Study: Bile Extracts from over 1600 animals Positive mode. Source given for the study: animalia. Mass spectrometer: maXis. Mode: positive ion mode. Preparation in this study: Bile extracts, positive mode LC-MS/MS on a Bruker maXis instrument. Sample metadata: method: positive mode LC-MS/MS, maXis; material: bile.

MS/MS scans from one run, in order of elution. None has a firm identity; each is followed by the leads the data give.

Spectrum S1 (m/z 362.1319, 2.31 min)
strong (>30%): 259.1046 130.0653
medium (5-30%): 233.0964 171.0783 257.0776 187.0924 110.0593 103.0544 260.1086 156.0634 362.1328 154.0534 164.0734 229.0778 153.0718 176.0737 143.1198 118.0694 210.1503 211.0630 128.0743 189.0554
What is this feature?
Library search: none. No confident formula. By mass alone: 130.0653 C9H8N+, 103.0544 C8H7+.

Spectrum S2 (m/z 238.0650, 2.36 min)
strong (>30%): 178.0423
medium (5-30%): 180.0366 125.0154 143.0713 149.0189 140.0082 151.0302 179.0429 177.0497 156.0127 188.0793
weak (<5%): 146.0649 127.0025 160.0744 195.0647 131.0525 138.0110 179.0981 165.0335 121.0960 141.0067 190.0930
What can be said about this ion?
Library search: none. Candidate ion formulas, none certain: C10H12N3O2S+ (score 0.25, explains 64%). Mass differences fit C2H4O2 to 178.0423.

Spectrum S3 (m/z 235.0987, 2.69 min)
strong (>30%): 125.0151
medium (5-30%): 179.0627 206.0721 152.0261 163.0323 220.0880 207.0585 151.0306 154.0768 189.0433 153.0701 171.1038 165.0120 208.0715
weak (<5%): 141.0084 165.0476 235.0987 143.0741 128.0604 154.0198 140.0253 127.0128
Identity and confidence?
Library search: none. Candidate ion formulas, none certain: C13H16ClN2+ (score 0.80, explains 73%). If right, neutral C13H15ClN2, [M+H]+. Under C13H16ClN2+: fragments: 206.0721 C12H13ClN+, 179.0627 C11H12Cl+, 165.0476 C10H10Cl+, 163.0323 C10H8Cl+, 152.0261 C8H7ClN+, 151.0306 C9H8Cl+, 125.0151 C7H6Cl+.

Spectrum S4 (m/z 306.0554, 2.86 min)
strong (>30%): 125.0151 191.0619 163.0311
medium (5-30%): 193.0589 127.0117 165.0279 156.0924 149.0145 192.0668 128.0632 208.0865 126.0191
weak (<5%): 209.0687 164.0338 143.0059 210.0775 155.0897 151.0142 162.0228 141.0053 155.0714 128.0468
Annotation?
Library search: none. Candidate ion formulas, none certain: C13H12N3O4S+ (score 0.13, explains 95%).

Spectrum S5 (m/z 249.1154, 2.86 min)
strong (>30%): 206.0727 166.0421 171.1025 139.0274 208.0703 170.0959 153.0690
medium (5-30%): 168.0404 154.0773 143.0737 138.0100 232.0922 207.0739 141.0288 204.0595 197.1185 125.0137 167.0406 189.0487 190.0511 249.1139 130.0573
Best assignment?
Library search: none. Candidate ion formulas, none certain: C12H17N4S+ (score 0.54, explains 61%); C14H18ClN2+ (score 0.38, explains 51%). If right, neutral C12H16N4S, [M+H]+. Under C12H17N4S+: assigned ions: 232.0922 C12H14N3S+, 206.0727 C10H12N3S+, 204.0595 C10H10N3S+, 189.0487 C10H9N2S+, 166.0421 C7H8N3S+, 138.0100 C5H4N3S+.

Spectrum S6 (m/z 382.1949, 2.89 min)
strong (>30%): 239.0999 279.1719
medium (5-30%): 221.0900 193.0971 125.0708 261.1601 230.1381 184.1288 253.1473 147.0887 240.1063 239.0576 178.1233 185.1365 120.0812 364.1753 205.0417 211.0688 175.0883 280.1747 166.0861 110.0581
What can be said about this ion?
Ion C16H29N3NaO6+, likely [M+Na]+ of C16H29N3O6; structure open. This ion alone may not settle the call.
Peak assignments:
m/z 120.0812 C8H10N+
m/z 125.0708 C6H9N2O+
m/z 147.0887 C7H12N2Na+
m/z 166.0861 C9H12NO2+
m/z 178.1233 C11H16NO+
m/z 184.1288 C8H19NNaO2+
m/z 205.0417 C4H10N2NaO6+
m/z 221.0900 C9H14N2NaO3+
m/z 261.1601 C15H21N2O2+
m/z 279.1719 C15H23N2O3+

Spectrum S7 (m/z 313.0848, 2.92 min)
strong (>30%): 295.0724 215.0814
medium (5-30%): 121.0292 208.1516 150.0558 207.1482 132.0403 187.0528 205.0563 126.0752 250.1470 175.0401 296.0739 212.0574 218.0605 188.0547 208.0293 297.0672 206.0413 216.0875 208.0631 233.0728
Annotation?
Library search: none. Candidate ion formulas, none certain: C13H17N2O5S+ (score 0.41, explains 77%). Mass differences fit H2O to 295.0724.

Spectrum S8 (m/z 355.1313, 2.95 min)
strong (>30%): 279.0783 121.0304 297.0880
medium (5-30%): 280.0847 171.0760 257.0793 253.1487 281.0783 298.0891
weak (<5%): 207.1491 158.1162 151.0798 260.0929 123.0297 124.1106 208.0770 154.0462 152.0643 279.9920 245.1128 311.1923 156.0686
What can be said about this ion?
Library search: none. Candidate ion formulas, none certain: C16H23N2O5S+ (score 0.16, explains 88%).

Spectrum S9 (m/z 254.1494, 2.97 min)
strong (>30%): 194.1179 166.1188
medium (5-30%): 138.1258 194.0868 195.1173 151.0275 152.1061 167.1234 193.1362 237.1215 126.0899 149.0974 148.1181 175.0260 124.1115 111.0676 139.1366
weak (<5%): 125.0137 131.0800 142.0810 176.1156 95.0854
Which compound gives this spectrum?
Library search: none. Candidate ion formulas, none certain: C12H20N3O3+ (score 0.76, explains 66%). If right, neutral C12H19N3O3, [M+H]+. Under C12H20N3O3+: assigned ions: 237.1215 C12H17N2O3+, 194.1179 C11H16NO2+, 166.1188 C5H16N3O3+, 152.1061 C9H14NO+, 149.0974 C10H13O+, 138.1258 C9H16N+, 131.0800 C5H11N2O2+, 126.0899 C7H12NO+, 124.1115 C8H14N+, 95.0854 C7H11+.

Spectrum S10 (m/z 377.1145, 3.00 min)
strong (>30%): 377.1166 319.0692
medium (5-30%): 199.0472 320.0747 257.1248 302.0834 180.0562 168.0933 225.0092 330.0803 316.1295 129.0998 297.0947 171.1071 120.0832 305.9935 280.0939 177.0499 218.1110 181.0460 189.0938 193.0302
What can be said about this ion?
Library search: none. Candidate ion formulas, none certain: C19H19F2N2O2S+ (score 0.64, explains 91%). If right, neutral C19H18F2N2O2S, [M+H]+. Under C19H19F2N2O2S+: main product ions: 319.0692 C16H13F2N2OS+, 302.0834 C17H14F2NS+, 297.0947 C18H17O2S+, 257.1248 C15H17N2O2+, 193.0302 C10H9O2S+. Mass differences fit C2H5NO2 to 302.0834.

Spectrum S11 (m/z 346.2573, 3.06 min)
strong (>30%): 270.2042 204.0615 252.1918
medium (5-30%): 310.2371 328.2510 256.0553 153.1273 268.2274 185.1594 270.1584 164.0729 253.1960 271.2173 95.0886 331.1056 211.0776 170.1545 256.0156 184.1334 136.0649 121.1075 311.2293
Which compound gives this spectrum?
Tentative composition C18H36NO5+.

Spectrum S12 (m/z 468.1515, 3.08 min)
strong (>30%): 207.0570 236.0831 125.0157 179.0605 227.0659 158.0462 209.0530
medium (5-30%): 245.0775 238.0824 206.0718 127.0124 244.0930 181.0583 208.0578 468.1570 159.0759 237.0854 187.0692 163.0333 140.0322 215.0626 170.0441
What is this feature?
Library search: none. Candidate ion formulas, none certain: C21H27ClN3O7+ (score 0.10, explains 100%).

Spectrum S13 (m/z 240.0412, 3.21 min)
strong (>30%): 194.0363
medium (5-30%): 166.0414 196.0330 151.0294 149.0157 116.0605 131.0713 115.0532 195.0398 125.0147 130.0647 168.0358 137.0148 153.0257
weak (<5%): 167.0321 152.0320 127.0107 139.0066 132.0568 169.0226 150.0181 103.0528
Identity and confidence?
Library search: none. Candidate ion formulas, none certain: C9H10N3O3S+ (score 0.33, explains 83%); C11H11ClNO3+ (score 0.19, explains 72%). Mass differences fit CH2O2 to 194.0363, C2H2O3 to 166.0414.

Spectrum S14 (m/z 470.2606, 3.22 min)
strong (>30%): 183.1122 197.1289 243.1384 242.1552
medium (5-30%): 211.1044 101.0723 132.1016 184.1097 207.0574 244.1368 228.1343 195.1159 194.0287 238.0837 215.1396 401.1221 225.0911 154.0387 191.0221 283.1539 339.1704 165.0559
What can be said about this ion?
Ion C21H36N5O7+, likely [M+H]+ of C21H35N5O7; structure open. A better scan would help confirm this.
Peak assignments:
m/z 101.0723 C4H9N2O+
m/z 132.1016 C6H14NO2+
m/z 165.0559 C9H9O3+
m/z 183.1122 C9H15N2O2+
m/z 184.1097 C13H14N+
m/z 195.1159 C15H15+
m/z 197.1289 C10H17N2O2+
m/z 211.1044 C5H15N4O5+
m/z 215.1396 C10H19N2O3+
m/z 225.0911 C15H13O2+
m/z 228.1343 C10H18N3O3+
m/z 242.1552 C16H20NO+
m/z 243.1384 C16H19O2+
m/z 283.1539 C15H23O5+
m/z 339.1704 C20H23N2O3+
Chance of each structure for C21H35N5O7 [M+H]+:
CC(C)CC(NC(=O)C(CCC(N)=O)NC(=O)C(NC(=O)C1CCC(=O)N1)C(C)C)C(=O)O (in silico): 6%
CCC(C)C(NC(=O)C(CCC(N)=O)NC(=O)C(NC(=O)C1CCC(=O)N1)C(C)C)C(=O)O (in silico): 6%
something else: 88%

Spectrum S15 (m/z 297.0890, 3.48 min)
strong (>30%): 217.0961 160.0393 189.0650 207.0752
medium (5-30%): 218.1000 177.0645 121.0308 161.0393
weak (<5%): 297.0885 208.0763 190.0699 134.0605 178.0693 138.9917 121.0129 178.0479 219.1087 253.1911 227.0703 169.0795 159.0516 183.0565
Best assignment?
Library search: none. Candidate ion formulas, none certain: C13H17N2O4S+ (score 0.53, explains 94%). If right, neutral C13H16N2O4S, [M+H]+. Under C13H17N2O4S+: fragments: 217.0961 C12H13N2O2+, 207.0752 C10H11N2O3+, 189.0650 C10H9N2O2+, 177.0645 C9H9N2O2+, 160.0393 C9H6NO2+, 121.0308 C4H9O2S+.

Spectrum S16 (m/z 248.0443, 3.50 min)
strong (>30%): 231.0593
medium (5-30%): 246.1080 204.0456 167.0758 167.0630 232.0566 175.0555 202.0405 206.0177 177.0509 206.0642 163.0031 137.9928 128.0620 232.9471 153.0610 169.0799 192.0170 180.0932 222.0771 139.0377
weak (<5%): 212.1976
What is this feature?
Tentative composition C12H7N3NaO2+. This ion alone may not settle the call. Some main peaks are unassigned, so the spectrum may be mixed.

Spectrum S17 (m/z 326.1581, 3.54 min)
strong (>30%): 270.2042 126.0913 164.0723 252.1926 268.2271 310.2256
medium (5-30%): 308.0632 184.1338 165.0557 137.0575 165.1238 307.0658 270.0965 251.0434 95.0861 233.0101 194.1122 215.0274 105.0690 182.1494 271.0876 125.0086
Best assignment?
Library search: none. No confident formula. Mass differences fit C4H8 to 270.0965. By mass alone: 95.0861 C7H11+.

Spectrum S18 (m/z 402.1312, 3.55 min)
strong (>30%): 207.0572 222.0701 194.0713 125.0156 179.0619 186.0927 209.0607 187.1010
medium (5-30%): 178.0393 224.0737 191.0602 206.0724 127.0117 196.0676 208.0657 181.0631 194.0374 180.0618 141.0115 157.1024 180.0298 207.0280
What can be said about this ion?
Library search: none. Candidate ion formulas, none certain: C16H24N3O7S+ (score 0.11, explains 100%). Mass differences fit C6H12O6 to 222.0701.

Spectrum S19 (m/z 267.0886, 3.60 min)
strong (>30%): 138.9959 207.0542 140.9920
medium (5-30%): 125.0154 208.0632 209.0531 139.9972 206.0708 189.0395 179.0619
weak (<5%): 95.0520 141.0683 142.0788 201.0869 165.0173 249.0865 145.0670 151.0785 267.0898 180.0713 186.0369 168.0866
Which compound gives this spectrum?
Tentative composition C13H16ClN2O2+. This ion alone may not settle the call.
Peak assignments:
m/z 125.0154 C7H6Cl+
m/z 138.9959 C7H4ClO+
m/z 141.0683 C11H9+
m/z 179.0619 C11H12Cl+
m/z 206.0708 C12H13ClN+
m/z 207.0542 C12H12ClO+
m/z 267.0898 precursor

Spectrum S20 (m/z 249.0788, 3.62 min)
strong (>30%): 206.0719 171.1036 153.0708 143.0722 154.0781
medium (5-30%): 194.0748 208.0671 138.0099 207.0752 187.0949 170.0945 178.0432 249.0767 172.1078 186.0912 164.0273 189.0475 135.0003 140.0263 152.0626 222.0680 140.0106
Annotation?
Ion C13H14ClN2O+, likely [M+H]+ of C13H13ClN2O; structure open.
Peak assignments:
m/z 135.0003 C8H4Cl+
m/z 138.0099 C7H5ClN+
m/z 140.0263 C7H7ClN+
m/z 153.0708 C12H9+
m/z 164.0273 C9H7ClN+
m/z 170.0945 C12H12N+
m/z 178.0432 C10H9ClN+
m/z 186.0912 C12H12NO+
m/z 189.0475 C12H10Cl+
m/z 206.0719 C12H13ClN+
m/z 222.0680 C12H13ClNO+
m/z 249.0767 precursor

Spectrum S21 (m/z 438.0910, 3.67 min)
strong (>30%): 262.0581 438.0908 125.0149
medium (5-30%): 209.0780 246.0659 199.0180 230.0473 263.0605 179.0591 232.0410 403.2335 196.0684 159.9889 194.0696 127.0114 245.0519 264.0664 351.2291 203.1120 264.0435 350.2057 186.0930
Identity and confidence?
Tentative composition C18H22ClNNaO8+. This ion alone may not settle the call.
Peak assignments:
m/z 125.0149 C7H6Cl+
m/z 186.0930 C12H12NO+
m/z 194.0696 C9H14ClNNa+
m/z 262.0581 C12H14ClNNaO2+
m/z 264.0435 C13H11ClNO3+
m/z 438.0908 precursor

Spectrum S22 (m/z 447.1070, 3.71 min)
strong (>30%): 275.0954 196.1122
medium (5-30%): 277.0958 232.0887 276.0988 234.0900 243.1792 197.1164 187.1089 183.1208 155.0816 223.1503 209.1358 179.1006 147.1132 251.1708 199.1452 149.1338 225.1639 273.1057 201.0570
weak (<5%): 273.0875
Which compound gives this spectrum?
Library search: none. Candidate ion formulas, none certain: C17H23N2O10S+ (score 0.22, explains 92%). By mass alone: 149.1338 C11H17+.
